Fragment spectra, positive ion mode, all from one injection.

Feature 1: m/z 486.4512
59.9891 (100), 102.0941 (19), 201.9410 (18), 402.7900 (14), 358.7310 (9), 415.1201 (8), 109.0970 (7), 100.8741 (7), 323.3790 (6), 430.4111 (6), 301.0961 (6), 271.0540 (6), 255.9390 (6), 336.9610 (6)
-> Best ion formula, uncertain: C29H60NO4+. Much of the strong signal is not assigned to this ion. RT = 28.4 min

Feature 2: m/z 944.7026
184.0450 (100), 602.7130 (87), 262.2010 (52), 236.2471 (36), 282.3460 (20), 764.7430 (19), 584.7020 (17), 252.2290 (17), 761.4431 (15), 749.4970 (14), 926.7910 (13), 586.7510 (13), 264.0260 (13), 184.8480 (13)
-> Best ion formula, uncertain: C52H98NO13+. RT = 28.4 min

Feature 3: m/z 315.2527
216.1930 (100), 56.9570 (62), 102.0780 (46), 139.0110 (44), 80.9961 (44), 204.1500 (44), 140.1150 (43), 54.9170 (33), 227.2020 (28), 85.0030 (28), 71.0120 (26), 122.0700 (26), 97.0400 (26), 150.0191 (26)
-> Unassigned. RT = 28.4 min

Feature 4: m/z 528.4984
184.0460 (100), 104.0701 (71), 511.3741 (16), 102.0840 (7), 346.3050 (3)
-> Best ion formula, uncertain: C32H66NO4+. A better scan would help confirm this. Much of the strong signal is not assigned to this ion. RT = 28.4 min

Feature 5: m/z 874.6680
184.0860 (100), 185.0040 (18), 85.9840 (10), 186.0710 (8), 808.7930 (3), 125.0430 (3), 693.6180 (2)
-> Composition C52H93NO7P+; not identified further. Class: Glycerophospholipids. A better scan would help confirm this. RT = 28.4 min

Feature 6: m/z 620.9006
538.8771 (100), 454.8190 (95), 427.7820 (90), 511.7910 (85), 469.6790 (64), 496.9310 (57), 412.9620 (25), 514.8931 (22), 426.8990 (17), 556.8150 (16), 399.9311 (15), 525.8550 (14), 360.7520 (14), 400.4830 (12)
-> Likely inorganic or metal-containing ion. RT = 28.4 min

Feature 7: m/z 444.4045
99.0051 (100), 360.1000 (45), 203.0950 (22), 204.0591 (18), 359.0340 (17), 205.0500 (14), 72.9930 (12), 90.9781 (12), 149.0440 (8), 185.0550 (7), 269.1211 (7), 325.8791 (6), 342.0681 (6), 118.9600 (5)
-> Best ion formula, uncertain: C26H54NO4+. Much of the strong signal is not assigned to this ion. RT = 28.4 min

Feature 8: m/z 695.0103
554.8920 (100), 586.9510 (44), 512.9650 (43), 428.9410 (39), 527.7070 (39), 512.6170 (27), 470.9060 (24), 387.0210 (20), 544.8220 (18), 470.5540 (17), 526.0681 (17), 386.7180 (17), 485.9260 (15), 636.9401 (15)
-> Likely inorganic or metal-containing ion. RT = 28.4 min

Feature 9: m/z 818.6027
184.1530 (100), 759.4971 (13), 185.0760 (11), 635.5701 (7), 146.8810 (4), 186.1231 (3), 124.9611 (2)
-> Best ion formula, uncertain: C48H85NO7P+. A better scan would help confirm this. Much of the strong signal is not assigned to this ion. RT = 28.4 min

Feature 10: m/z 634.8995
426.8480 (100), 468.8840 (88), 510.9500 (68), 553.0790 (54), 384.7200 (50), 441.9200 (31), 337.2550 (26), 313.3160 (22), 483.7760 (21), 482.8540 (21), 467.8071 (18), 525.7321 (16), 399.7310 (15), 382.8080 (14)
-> Likely inorganic or metal-containing ion. RT = 28.4 min

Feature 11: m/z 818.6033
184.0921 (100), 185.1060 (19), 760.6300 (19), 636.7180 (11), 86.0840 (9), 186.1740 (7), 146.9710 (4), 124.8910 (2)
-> Best ion formula, uncertain: C48H85NO7P+. A better scan would help confirm this. Much of the strong signal is not assigned to this ion. RT = 28.4 min

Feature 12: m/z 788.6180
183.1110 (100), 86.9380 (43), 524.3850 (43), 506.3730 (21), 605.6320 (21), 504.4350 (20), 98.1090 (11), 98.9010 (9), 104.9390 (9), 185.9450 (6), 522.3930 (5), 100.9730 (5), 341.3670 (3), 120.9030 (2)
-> Best ion formula, uncertain: C44H87NO8P+. A better scan would help confirm this. Much of the strong signal is not assigned to this ion. RT = 28.4 min

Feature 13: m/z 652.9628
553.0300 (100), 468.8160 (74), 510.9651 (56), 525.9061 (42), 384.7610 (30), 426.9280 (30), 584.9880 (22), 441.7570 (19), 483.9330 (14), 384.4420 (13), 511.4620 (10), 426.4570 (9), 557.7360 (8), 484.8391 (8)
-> Likely inorganic or metal-containing ion. RT = 28.4 min

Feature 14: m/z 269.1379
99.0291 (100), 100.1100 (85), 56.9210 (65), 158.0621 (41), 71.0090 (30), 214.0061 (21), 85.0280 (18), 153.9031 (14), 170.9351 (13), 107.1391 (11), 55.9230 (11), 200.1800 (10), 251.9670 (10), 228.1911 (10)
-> Unassigned. RT = 28.4 min

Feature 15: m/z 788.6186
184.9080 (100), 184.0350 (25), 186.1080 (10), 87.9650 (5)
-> Best ion formula, uncertain: C44H87NO8P+. A better scan would help confirm this. Much of the strong signal is not assigned to this ion. RT = 28.5 min

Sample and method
Organism or sample type: Homo sapiens
Acquired on: Orbitrap Eclipse
Material: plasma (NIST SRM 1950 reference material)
Method: MS/MS in quadrupole linear ion trap
Project: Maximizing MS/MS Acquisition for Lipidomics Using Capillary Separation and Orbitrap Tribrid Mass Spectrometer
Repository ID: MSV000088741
